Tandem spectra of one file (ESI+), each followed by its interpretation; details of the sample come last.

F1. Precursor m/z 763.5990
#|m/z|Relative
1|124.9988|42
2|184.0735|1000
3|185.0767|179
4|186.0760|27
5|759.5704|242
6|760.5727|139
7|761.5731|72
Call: No confident formula. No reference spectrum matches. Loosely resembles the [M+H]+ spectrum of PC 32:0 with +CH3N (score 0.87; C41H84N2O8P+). Observed at 652 s.

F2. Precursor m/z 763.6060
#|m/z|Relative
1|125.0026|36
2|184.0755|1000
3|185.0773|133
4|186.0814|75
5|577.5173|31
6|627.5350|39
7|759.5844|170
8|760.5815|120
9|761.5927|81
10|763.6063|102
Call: A weak lead: PC 34:0, C42H84NO8P, [M+H]+. The selected precursor is its M+1 isotope peak. Observed at 701 s.

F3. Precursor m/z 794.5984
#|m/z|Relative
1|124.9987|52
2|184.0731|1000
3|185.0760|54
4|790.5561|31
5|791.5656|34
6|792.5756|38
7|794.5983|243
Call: Best ion formula, uncertain: C46H85NO7P+. Observed at 709 s.

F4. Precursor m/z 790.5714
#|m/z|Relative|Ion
1|125.0007|51|
2|126.0007|23|
3|146.9848|41|C4H4O4P+
4|184.0743|1000|
5|185.0759|73|
6|186.0777|42|
7|603.5356|30|
8|604.5402|47|C35H75NO4P+
9|605.5434|39|
10|607.5036|31|
11|731.5022|25|
12|786.5917|82|
13|787.5996|36|
14|788.6140|182|
15|790.5722|267|
Call: Ion C42H81NO10P+, likely [M+H]+ of C42H80NO10P; structure open. Class: Glycerophospholipids. Observed at 705 s.

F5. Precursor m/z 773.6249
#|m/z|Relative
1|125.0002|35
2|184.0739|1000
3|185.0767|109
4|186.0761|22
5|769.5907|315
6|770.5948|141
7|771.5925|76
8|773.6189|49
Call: A weak lead: PC O-36:2, C44H86NO7P, [M+H]+. The selected precursor is its M+1 isotope peak. Observed at 705 s.

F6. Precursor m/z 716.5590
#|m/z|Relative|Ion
1|184.0740|1000|
2|265.2520|46|C18H33O+
3|577.5225|223|C37H69O4+
4|578.5182|155|C36H68NO4+
5|716.5629|275|C40H79NO7P+ (precursor)
Call: Ion C40H79NO7P+, likely [M+H]+ of C40H78NO7P; structure open. Observed at 690 s.

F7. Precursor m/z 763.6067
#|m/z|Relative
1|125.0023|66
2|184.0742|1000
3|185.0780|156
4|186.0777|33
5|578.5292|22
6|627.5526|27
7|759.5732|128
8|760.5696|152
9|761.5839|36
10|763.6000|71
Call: A weak lead: PC 34:0, C42H84NO8P, [M+H]+. The selected precursor is its M+1 isotope peak. Observed at 702 s.

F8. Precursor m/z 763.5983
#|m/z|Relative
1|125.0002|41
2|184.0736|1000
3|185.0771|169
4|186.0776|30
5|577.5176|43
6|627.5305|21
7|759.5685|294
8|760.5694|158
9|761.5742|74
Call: Best ion formula, uncertain: C41H84N2O8P+. This ion alone may not settle the call. Observed at 685 s.

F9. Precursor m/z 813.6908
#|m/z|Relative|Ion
1|125.0017|74|
2|184.0750|1000|
3|185.0780|69|
4|627.5346|142|
5|628.5403|76|C37H75NO4P+
6|758.5858|77|
7|809.6002|121|
8|810.5944|119|
9|811.6019|57|
10|811.6444|71|
11|811.6787|120|
Call: Likely the lipid SM 42:2;O2 (C47H93N2O6P, [M+H]+). A better scan would help confirm this. Observed at 655 s.

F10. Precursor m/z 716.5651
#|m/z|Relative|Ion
1|125.0014|62|
2|184.0753|1000|
3|577.5240|150|C37H69O4+
4|578.5209|85|
5|716.5628|157|C40H79NO7P+ (precursor)
Call: A weak lead: PC O-32:2, C40H79NO7P, [M]+. Observed at 692 s.

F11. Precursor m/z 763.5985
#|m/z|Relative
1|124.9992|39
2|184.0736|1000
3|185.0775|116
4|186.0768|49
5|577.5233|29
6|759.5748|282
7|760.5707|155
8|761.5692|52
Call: No confident formula. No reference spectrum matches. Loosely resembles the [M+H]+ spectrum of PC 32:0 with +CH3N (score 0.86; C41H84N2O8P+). Observed at 683 s.

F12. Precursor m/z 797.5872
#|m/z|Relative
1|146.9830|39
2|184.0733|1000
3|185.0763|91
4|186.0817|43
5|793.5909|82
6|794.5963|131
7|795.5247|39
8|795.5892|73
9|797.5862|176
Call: Best ion formula, uncertain: C45H83NO8P+. Observed at 687 s.

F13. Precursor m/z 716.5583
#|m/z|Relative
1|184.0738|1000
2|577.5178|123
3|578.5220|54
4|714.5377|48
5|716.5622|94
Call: Ion C40H79NO7P+, likely [M+H]+ of C40H78NO7P; structure open. Observed at 714 s.

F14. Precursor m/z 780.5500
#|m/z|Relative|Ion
1|125.0012|21|
2|146.9820|170|C2H5NaO4P+
3|184.0739|1000|
4|185.0784|38|
5|239.2391|25|
6|575.5054|30|
7|576.5089|25|
8|597.4836|34|
9|721.4706|22|
10|780.5506|338|C42H80NNaO8P+ (precursor)
Call: Best ion formula, uncertain: C42H80NNaO8P+. Observed at 670 s.

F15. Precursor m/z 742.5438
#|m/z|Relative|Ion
1|146.9814|101|
2|184.0758|1000|
3|265.2535|56|C18H33O+
4|537.4926|66|C34H65O4+
5|559.4651|83|
6|599.4938|59|
7|603.5356|189|C39H71O4+
8|604.5410|130|
9|723.5160|62|
10|740.5263|158|
11|742.5371|289|C41H77NO8P+ (precursor)
Call: Best ion formula, uncertain: C41H77NO8P+. Observed at 701 s.

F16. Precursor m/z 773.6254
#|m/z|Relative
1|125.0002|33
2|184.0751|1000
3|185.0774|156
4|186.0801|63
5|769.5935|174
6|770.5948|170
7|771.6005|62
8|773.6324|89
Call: A weak lead: PC O-36:2, C44H86NO7P, [M+H]+. The selected precursor is its M+1 isotope peak. Observed at 704 s.

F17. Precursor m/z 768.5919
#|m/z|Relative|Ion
1|125.0034|26|
2|146.9851|39|
3|181.0227|27|
4|184.0755|1000|
5|185.0779|108|
6|627.5439|60|C38H76O4P+
7|766.5835|136|
8|768.5964|280|C44H83NO7P+ (precursor)
Call: Likely the lipid PC O-36:4 (C44H82NO7P, [M+H]+). A better scan would help confirm this. Observed at 700 s.

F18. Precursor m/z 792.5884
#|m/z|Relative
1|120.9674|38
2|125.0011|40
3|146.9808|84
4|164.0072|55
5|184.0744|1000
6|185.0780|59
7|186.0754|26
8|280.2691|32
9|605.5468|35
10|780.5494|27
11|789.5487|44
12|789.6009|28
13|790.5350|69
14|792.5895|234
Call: Likely the lipid PC O-38:6 (C46H82NO7P, [M+H]+). Observed at 671 s.

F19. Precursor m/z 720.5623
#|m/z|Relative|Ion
1|124.9991|26|
2|184.0762|1000|
3|185.0789|97|
4|186.0785|21|
5|577.5237|72|C37H69O4+
6|578.5228|31|
7|717.5633|50|
8|718.5522|52|
9|720.5605|374|C39H79NO8P+ (precursor)
Call: Likely the lipid PC 31:0 (C39H78NO8P, [M+H]+). A better scan would help confirm this. Observed at 692 s.

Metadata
Species: Homo sapiens
Instrument: maXis
Clinical group: cystic fibrosis
Extract: ethyl acetate:methanol:water 2:2:1
Material: lung tissue
Title: Cystic Fibrosis Human lung tissue
MassIVE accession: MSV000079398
